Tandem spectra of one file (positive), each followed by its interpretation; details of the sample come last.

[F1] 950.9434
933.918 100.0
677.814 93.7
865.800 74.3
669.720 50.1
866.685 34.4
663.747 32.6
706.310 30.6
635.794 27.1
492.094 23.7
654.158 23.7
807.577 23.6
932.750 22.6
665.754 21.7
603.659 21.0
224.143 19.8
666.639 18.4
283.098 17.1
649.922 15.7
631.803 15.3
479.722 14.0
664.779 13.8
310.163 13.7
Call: Tentative composition C61H124NO5+. Retention time: 78.6 min.

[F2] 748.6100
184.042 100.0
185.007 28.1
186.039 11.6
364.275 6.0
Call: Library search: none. Ranked ion formulas (unconfirmed): C42H86NO7S+ (96% of fragment height). Retention time: 47.2 min.

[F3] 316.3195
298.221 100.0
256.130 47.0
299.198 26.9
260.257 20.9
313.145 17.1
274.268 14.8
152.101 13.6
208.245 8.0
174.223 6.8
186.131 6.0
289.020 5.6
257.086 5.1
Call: Tentative composition C19H42NO2+. Retention time: 79.0 min.

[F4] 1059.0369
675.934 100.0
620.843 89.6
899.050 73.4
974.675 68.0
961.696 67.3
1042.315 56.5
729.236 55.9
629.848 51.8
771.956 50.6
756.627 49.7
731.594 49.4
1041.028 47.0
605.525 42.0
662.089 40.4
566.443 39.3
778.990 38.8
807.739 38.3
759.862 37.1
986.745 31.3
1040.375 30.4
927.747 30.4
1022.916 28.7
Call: Tentative composition C69H136NO5+. Retention time: 78.5 min.

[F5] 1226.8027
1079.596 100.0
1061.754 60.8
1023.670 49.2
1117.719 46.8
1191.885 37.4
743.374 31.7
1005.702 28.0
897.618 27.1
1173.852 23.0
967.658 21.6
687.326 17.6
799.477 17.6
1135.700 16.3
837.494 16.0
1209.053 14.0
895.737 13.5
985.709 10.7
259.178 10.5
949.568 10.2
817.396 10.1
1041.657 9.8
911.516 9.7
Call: Tentative composition C61H109N11NaO13+. Estimated probability 0.56. Retention time: 31.0 min.
Peaks: 1041.657 C54H89N8O12+

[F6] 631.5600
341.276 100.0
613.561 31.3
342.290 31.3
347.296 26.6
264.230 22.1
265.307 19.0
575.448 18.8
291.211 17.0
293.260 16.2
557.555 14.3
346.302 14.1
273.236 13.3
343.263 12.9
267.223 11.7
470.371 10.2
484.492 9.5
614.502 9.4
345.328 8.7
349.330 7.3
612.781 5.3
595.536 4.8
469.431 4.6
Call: Ion formula C41H75O4+; adduct and structure open. A better scan would help confirm this. Retention time: 34.8 min.

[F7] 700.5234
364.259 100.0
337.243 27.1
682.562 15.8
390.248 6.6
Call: Ion formula C39H75NO7P+; adduct and structure open. Likely class: Glycerophospholipids. A better scan would help confirm this. Estimated probability 0.97. Retention time: 45.1 min.
Peaks: 364.259 C18H39NO4P+

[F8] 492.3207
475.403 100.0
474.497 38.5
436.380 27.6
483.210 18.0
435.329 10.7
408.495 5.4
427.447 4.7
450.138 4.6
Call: Tentative composition C28H47NO4P+. Another ion of the same compound would help confirm this. Much of the strong signal is not assigned to this ion. Retention time: 85.9 min.

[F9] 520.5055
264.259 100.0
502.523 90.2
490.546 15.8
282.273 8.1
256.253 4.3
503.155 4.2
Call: Ion formula C34H66NO2+; adduct and structure open. A better scan would help confirm this. Much of the strong signal is not assigned to this ion. Retention time: 45.0 min.

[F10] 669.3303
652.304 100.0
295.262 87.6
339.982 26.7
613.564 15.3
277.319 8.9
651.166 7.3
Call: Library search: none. Ranked ion formulas (unconfirmed): C34H50N2NaO10+ (72% of fragment height). Precursor loses NH3 to 652.304. Retention time: 45.7 min.

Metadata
Sample origin: Homo sapiens
MS platform: LTQ Orbitrap Velos
Preparation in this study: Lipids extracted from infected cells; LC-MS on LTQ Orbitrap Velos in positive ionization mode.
Sample metadata: strain: 2B4; material: cells; treatment: icSARS-CoV infection; method: lipidomics, positive ionization, LTQ Orbitrap Velos; dose: MOI 5; time: 72 h post-infection
Data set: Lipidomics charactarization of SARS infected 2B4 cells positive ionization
